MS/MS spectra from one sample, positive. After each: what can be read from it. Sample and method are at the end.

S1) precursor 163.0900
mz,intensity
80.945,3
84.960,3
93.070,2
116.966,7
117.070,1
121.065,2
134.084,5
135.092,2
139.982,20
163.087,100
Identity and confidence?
Unassigned. RT = 98 s

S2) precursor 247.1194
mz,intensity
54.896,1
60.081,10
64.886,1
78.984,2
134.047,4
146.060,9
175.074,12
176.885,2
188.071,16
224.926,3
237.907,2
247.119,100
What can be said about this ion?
Ion formula probably C12H15N4O2+. A better scan would help confirm this. (p = 0.81). RT = 89 s.
Assigned peaks: 60.081 C3H10N+ | 134.047 C7H6N2O+• | 146.060 C9H8NO+ | 175.074 C9H9N3O+• | 188.071 C11H10NO2+ (CH5N3 lost) | 247.119 C12H15N4O2+ (precursor)

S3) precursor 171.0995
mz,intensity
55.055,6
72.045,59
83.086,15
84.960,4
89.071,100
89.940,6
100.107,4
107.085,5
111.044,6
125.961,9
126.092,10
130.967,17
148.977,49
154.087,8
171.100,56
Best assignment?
Composition C7H16NaO3+; not identified further. Another ion of the same compound would help confirm this. Some main peaks are unassigned, so the spectrum may be mixed. RT = 84 s

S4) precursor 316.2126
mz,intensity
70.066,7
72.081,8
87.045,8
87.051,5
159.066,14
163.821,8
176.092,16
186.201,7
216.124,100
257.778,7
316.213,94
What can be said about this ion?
Tentatively COC(=O)CCC(=O)OCCN1C(C)(C)CC(O)CC1(C)C (C16H29NO5, [M+H]+). (p = 0.61). RT = 88 s.
Structure candidates for C16H29NO5 [M+H]+, most likely first: 61% COC(=O)CCC(=O)OCCN1C(C)(C)CC(O)CC1(C)C | 6% C=C(CC(=O)OC)OOCCN1C(C)(C)CC(O)CC1(C)C | 3% COC(=O)CCC(=O)OCCN1C(C)(C)CCC(O)C1(C)C | 30% not listed
Assigned peaks: 70.066 C4H8N+ | 72.081 C4H10N+ | 87.045 C4H7O2+ | 159.066 C7H11O4+ | 176.092 C7H14NO4+ | 216.124 C10H18NO4+ | 316.213 C16H30NO5+ (precursor)

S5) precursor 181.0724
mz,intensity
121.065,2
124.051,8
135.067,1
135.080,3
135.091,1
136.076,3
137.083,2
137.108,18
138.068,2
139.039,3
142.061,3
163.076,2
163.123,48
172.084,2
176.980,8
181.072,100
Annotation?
C7H9N4O2+; most likely C7H8N4O2 as [M+H]+. No structure assigned. RT = 99 s

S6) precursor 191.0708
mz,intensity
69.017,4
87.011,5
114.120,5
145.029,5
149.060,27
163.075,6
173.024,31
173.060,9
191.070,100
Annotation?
Ion formula probably C11H11O3+. (p = 0.74). RT = 91 s.
Structure candidates for C11H10O3 [M+H]+, most likely first: 27% 1-(5-hydroxy-2H-chromen-6-yl)ethanone, CC(=O)c1ccc2c(c1O)C=CCO2 | 6% 2,3,7,8-tetrahydrocyclopenta[h][1,4]benzodioxin-9-one, O=C1CCc2ccc3c(c21)OCCO3 | 4% 6-ethylchromene-2,4-dione, CCc1ccc2c(c1)C(=O)CC(=O)O2 | 63% not listed
Assigned peaks: 145.029 C9H5O2+ (C2H6O lost) | 149.060 C9H9O2+ (C2H2O lost) | 163.075 C10H11O2+ (CO lost) | 173.060 C11H9O2+ (H2O lost) | 191.070 C11H11O3+ (precursor)

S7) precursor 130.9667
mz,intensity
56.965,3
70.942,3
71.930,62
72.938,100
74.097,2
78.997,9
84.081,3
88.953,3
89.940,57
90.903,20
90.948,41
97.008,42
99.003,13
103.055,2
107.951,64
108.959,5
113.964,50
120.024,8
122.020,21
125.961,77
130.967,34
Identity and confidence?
Probably not a sample metabolite as such: iron adduct ion, FeC2H5NO2+. (p = 0.97). RT = 98 s

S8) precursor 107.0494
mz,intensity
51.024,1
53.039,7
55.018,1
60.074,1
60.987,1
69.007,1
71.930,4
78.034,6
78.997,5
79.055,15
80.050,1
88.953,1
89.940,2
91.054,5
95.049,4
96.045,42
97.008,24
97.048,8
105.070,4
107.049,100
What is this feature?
Composition C7H7O+; not identified further. RT = 93 s

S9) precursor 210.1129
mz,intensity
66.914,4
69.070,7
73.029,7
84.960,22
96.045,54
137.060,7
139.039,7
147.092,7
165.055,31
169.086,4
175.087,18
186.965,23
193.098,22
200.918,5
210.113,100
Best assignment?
Ion formula probably C11H16NO3+. (p = 0.76). RT = 87 s.
Assigned peaks: 69.070 C5H9+ | 73.029 C3H5O2+ | 96.045 C5H6NO+ | 137.060 C8H9O2+ (C3H7NO lost) | 139.039 C7H7O3+ (C4H9N lost) | 165.055 C9H9O3+ (C2H7N lost) | 169.086 C9H13O3+ (C2H3N lost) | 210.113 C11H16NO3+ (precursor)

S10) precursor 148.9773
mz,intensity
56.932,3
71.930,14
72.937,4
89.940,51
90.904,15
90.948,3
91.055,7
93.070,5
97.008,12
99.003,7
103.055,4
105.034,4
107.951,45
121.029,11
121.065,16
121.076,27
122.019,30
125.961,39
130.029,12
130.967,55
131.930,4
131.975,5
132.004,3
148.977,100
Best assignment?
Likely inorganic or metal-containing ion. (p = 0.80). RT = 83 s

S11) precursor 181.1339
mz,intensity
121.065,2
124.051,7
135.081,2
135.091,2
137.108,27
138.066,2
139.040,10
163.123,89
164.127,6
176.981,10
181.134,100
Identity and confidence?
C10H17N2O+; most likely C10H16N2O as [M+H]+. No structure assigned. A better scan would help confirm this. (p = 0.75). RT = 95 s.
Structure candidates for C10H16N2O [M+H]+, most likely first: 17% NCCCCCn1cccc1C=O (in silico) | 83% not listed
Assigned peaks: 137.108 C8H13N2+ (C2H4O lost) | 163.123 C10H15N2+ (H2O lost) | 181.134 C10H17N2O+ (precursor)

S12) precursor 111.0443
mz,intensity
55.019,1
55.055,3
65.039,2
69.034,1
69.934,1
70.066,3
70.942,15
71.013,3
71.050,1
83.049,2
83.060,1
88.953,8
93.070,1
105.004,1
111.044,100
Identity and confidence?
Neutral losses: CO to 83.049, CH2O2 to 65.039. Low-mass fragments fit 83.049 C5H7O+, 71.013 C3H3O2+, 69.034 C4H5O+, 65.039 C5H5+, 55.055 C4H7+, 55.019 C3H3O+. RT = 92 s

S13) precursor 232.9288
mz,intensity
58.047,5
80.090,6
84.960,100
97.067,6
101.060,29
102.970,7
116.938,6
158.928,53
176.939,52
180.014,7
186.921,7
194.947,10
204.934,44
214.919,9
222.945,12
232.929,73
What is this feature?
Likely inorganic or metal-containing ion. (p = 0.80). RT = 88 s

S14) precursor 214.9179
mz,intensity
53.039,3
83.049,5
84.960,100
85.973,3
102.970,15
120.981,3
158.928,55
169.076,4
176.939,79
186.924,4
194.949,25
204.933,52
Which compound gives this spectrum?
Likely inorganic or metal-containing ion. (p = 0.80). RT = 98 s

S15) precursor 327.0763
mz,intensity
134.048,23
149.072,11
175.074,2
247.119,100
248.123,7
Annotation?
Ion formula probably C12H15N4O5S+. (p = 0.68). RT = 89 s.
Assigned peaks: 134.048 C7H6N2O+• | 149.072 C8H9N2O+ | 247.119 C12H15N4O2+ (SO3 lost)

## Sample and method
Organism or sample type: Homo sapiens
Acquired on: Q Exactive
Material: saliva
Extract: 80% methanol
Time: 16:00 h
Study: SEED - Saliva Dataset
